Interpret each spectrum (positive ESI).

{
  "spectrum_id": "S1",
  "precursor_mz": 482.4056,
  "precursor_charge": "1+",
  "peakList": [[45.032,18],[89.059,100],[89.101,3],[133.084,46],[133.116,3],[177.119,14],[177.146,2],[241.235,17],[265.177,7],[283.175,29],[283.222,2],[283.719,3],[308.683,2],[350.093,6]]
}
Ion C25H56NO7+, likely [M+NH4]+ of C25H52O7; structure open. This scan alone may not settle the call. (p = 0.71). Elutes at 7.7 min.
Chance of each structure for C25H52O7 [M+NH4]+: 18% CCCCCCCCCCCCCOCCOCCOCCOCCOCCOCCO | 6% CCCCCCCCCCCC(C)OCCOCCOCCOCCOCCOCCO (in silico) | 76% none of these

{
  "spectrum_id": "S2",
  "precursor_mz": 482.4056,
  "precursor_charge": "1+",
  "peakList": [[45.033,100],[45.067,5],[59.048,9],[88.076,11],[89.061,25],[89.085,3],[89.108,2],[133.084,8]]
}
Best ion formula, uncertain: C25H56NO7+. (p = 0.64). Elutes at 7.7 min.
Chance of each structure for C25H52O7 [M+NH4]+: 48% CCCCCCCCCCCCCOCCOCCOCCOCCOCCOCCO | 52% none of these

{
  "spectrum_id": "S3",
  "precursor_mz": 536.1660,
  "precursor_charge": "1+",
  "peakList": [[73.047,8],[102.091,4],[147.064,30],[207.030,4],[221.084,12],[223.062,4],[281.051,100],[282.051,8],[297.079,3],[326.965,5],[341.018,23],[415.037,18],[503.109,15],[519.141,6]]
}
Reads as siloxane background ion. (p = 0.95). Elutes at 7.7 min.

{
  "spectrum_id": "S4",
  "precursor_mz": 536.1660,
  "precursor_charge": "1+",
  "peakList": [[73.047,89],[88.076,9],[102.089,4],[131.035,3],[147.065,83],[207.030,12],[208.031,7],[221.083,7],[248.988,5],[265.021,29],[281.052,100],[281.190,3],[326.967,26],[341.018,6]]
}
Reads as siloxane background ion. (p = 0.95). Elutes at 7.7 min.

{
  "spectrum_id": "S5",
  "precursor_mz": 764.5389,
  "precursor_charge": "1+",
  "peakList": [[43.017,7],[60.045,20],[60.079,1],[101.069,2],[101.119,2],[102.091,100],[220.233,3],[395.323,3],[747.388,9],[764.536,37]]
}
Low-mass fragments fit 60.045 C2H6NO+, 43.017 C2H3O+. Elutes at 7.7 min.

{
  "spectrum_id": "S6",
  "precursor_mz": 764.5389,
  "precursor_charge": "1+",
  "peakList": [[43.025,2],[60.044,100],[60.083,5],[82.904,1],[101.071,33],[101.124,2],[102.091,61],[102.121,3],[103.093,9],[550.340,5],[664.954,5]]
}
Low-mass fragments fit 101.071 C4H9N2O+, 60.044 C2H6NO+. Elutes at 7.7 min.

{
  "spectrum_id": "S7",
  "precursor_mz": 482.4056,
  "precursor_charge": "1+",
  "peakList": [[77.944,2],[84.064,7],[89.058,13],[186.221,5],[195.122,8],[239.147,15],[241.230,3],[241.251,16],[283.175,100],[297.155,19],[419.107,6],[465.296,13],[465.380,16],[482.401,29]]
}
Losses from the precursor: NH3 to 465.380. Ion C25H56NO7+, likely [M+NH4]+ of C25H52O7; structure open. This scan alone may not settle the call. (p = 0.71). Elutes at 7.7 min.
Chance of each structure for C25H52O7 [M+NH4]+: 18% CCCCCCCCCCCCCOCCOCCOCCOCCOCCOCCO | 6% CCCCCCCCCCCC(C)OCCOCCOCCOCCOCCOCCO (in silico) | 76% none of these

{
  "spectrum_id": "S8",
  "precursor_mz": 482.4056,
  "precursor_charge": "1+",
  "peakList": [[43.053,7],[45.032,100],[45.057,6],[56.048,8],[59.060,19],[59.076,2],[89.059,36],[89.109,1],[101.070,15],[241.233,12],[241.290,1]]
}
Ion C25H56NO7+, likely [M+NH4]+ of C25H52O7; structure open. This scan alone may not settle the call. (p = 0.80). Elutes at 7.7 min.
Chance of each structure for C25H52O7 [M+NH4]+: 9% CCCCCCCCCCCCCOCCOCCOCCOCCOCCOCCO | 5% CCCCCCCCCCCC(C)OCCOCCOCCOCCOCCOCCO (in silico) | 86% none of these

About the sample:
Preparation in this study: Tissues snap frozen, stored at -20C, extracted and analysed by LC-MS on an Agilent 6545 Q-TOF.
Run type: standard
Study: Thapsia Chemical Defense
Tags: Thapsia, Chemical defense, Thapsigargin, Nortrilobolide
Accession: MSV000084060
